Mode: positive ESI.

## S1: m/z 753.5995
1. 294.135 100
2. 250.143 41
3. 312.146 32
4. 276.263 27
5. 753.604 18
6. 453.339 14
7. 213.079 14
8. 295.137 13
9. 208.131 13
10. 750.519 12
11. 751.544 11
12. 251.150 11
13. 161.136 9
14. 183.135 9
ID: Likely the lipid HexCer 37:4;O2 (C43H77NO8, [M+NH4]+). A better scan would help confirm this. Eluted at 9.3 min.
Assigned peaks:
  213.079 C13H11NO2+•
  250.143 C14H20NO3+
  251.150 C11H23O6+
  294.135 C18H18N2O2+•
  312.146 C18H20N2O3+•
  753.604 precursor

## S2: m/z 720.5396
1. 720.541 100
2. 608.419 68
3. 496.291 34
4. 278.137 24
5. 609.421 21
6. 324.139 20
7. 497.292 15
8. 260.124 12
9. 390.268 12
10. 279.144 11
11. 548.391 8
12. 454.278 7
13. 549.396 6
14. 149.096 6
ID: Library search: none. No formula scored well. Small ions: 149.096 C10H13O+. Eluted at 9.8 min.

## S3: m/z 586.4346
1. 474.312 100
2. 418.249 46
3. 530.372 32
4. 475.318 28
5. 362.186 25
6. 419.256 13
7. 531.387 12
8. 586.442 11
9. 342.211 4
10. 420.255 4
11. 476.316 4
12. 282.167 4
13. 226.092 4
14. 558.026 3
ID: Ion C36H61NO3P+, likely [M+H]+ of C36H60NO3P; structure open. Likely class: Benzene and substituted derivatives. Eluted at 9.7 min.
Ranked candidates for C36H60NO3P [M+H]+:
  0.11 CCCCN(CCCC)P(=O)(Oc1ccc(C(C)(C)C)cc1C(C)(C)C)Oc1ccc(C(C)(C)C)cc1C(C)(C)C (in silico)
  0.03 CC(C)(C)c1cc(C(C)(C)C)c(OP(N)(=O)Oc2c(C(C)(C)C)cc(C(C)(C)C)cc2C(C)(C)C)c(C(C)(C)C)c1 (in silico)
  0.86 something else
Assigned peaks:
  362.186 C20H29NO3P+
  418.249 C24H37NO3P+ (loss of C12H24)
  419.256 C24H38NO3P+•
  474.312 C28H45NO3P+ (loss of C8H16)
  475.318 C28H46NO3P+•
  586.442 precursor

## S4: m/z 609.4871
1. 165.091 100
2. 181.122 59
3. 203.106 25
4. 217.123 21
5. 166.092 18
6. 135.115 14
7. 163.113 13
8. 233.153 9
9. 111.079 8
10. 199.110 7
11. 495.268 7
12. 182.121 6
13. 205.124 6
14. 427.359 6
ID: Best ion formula, uncertain: C40H65O4+. A better scan would help confirm this. Eluted at 9.6 min.
Assigned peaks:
  111.079 C7H11O+
  165.091 C10H13O2+
  181.122 C11H17O2+
  203.106 C13H15O2+
  217.123 C14H17O2+
  233.153 C15H21O2+

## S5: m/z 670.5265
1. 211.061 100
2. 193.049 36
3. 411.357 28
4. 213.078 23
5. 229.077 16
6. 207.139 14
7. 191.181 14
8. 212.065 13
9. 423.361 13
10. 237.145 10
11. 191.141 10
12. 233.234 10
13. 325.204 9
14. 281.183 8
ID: Best ion formula, uncertain: C38H72NO8+. A better scan would help confirm this. Eluted at 9.4 min.

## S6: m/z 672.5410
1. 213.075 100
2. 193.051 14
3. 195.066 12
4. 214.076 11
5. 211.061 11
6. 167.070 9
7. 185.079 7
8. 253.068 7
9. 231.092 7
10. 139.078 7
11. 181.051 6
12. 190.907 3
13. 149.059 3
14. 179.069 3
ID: Best ion formula, uncertain: C38H74NO8+. A better scan would help confirm this. Eluted at 9.3 min.
Assigned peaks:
  167.070 C9H11O3+
  213.075 C10H13O5+

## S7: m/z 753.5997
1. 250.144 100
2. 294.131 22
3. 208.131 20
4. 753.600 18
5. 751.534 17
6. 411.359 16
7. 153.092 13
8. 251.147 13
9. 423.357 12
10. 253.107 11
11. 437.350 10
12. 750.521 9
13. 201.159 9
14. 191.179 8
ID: A weak lead: HexCer 37:4;O2, C43H77NO8, [M+NH4]+. A better scan would help confirm this. Eluted at 9.4 min.
Assigned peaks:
  153.092 C9H13O2+
  191.179 C14H23+
  201.159 C10H21N2O2+
  250.144 C14H20NO3+
  253.107 C13H17O5+
  411.359 C24H47N2O3+
  423.357 C25H47N2O3+
  753.600 precursor

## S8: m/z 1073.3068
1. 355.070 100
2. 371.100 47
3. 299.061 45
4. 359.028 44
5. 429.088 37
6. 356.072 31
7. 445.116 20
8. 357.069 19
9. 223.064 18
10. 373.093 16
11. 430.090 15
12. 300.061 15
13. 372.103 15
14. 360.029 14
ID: Likely siloxane background ion. Eluted at 9.8 min.

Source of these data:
Species: Atta texana
Instrument: maXis
Setting: fungus garden layer C
Method: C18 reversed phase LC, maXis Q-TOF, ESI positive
Extract: dichloromethane-methanol (2:1)
Material: fungus garden
Data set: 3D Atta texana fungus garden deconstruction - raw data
